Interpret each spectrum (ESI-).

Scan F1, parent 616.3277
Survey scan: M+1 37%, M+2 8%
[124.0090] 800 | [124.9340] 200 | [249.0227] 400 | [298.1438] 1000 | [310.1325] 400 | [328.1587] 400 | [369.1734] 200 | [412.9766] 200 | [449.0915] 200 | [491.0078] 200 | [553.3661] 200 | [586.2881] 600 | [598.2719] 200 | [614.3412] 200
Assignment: Ranked ion formulas (unconfirmed): C30H51NO10P- 0.14. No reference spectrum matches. Retention time: 4.8 min.

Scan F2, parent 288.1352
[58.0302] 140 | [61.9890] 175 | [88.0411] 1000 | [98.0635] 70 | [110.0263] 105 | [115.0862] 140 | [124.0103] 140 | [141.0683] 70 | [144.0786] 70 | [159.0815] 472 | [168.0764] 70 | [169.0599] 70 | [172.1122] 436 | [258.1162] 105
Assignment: Ranked ion formulas (unconfirmed): C15H18N3O3- 0.54. Assuming C15H18N3O3-: main product ions: 144.0786 C5H10N3O2-, 141.0683 C6H9N2O2-, 110.0263 C5H4NO2-, 98.0635 C5H8NO-, 88.0411 C3H6NO2-, 58.0302 C2H4NO-. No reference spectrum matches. Retention time: 4.8 min.

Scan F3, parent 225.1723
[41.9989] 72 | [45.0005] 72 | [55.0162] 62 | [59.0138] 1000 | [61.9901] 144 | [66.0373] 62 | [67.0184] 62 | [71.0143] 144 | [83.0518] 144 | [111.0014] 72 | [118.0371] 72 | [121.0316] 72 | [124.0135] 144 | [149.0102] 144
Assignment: No formula scored well. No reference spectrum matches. Retention time: 4.8 min.

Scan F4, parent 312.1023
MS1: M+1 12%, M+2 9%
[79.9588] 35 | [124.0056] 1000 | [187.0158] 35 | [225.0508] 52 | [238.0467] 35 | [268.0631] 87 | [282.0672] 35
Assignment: Ranked ion formulas (unconfirmed): C13H18N3O4S- 0.12. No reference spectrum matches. Retention time: 4.8 min.

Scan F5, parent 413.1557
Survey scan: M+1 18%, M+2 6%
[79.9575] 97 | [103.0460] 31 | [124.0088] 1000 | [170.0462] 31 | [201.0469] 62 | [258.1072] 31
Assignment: Ranked ion formulas (unconfirmed): C19H29N2O4S2- 0.12. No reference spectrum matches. Retention time: 4.8 min.

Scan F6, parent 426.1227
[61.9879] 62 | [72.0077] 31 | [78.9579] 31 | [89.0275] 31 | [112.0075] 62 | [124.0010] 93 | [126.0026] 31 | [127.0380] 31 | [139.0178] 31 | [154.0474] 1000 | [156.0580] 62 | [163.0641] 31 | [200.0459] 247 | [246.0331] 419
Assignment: No formula scored well. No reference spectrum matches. Retention time: 4.8 min.

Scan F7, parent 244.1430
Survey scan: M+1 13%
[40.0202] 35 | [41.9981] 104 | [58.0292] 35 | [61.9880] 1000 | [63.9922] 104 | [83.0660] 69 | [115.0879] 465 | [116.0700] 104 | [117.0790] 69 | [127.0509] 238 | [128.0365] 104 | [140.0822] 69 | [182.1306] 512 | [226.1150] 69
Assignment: Small ions: 115.0879 C5H11N2O-. Ranked ion formulas (unconfirmed): C9H18N5O3- 0.13. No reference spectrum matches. Retention time: 4.8 min.

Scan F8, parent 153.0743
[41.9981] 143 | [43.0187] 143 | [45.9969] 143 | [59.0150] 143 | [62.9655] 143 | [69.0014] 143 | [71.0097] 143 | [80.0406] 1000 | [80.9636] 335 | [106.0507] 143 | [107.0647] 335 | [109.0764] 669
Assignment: Small ions: 106.0507 C3H8NO3-. No formula scored well. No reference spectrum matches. Retention time: 4.8 min.

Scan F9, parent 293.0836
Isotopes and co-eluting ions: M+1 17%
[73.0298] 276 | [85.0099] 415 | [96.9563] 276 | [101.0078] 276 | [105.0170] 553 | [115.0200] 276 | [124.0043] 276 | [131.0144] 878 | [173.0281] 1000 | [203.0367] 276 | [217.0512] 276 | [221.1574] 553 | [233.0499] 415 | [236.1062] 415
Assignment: Small ions: 73.0298 C3H5O2-. No formula scored well. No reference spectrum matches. Retention time: 4.8 min.

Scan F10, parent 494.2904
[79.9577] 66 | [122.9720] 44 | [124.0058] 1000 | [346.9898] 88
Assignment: Ranked ion formulas (unconfirmed): C27H44NO5S- 0.23. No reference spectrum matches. Retention time: 4.8 min.

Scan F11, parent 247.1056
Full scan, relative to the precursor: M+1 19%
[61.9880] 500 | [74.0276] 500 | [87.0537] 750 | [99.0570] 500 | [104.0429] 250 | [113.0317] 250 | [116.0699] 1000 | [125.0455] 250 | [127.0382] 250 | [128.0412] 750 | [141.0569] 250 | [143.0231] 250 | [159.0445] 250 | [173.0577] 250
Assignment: No formula scored well. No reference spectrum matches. Retention time: 4.8 min.

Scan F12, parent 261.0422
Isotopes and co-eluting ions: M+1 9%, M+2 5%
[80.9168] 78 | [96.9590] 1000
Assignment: Ranked ion formulas (unconfirmed): C10H11ClFN2O3- 0.22. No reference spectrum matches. Retention time: 4.8 min.

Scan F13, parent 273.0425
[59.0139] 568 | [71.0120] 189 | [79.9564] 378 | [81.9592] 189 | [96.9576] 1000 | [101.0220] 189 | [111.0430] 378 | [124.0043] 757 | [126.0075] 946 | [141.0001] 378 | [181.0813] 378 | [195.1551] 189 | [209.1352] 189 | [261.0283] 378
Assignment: Small ions: 59.0139 C2H3O2-. No formula scored well. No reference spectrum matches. Retention time: 4.8 min.

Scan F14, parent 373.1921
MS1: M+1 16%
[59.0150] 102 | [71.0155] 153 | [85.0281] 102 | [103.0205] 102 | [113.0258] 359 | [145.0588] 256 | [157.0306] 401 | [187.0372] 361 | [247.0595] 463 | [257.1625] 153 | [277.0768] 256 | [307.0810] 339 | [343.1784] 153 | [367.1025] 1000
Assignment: Small ions: 113.0258 C5H5O3-, 71.0155 C3H3O2-, 59.0150 C2H3O2-. No formula scored well. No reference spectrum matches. Retention time: 4.8 min.

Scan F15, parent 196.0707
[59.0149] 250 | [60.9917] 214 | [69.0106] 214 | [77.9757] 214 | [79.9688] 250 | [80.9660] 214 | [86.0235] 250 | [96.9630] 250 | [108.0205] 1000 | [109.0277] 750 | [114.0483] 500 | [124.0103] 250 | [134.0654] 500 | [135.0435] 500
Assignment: Small ions: 69.0106 C2HN2O-, 59.0149 C2H3O2-. Ranked ion formulas (unconfirmed): C8H10N3O3- 0.13. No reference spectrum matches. Retention time: 4.8 min.

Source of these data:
Sample origin: Haliotis discus hannai
Acquired on: ABI Sciex 5600 TripleTOF
Study design: Juvenile Pacific abalone were acclimated at 10 °C or 30 °C for 62 days, then exposed to acute 31 °C heat stress. Hepatopancreas metabolomes were compared before and after heat exposure to study metabolic adaptation to heat.
Sample: material: hepatopancreas; treatment: 31 °C acute heat for 3 hours; acclimation: 30 °C for 62 days; method: negative ion mode, HILIC; heat exposure: group H exposure to 31°C for 3hours
Project: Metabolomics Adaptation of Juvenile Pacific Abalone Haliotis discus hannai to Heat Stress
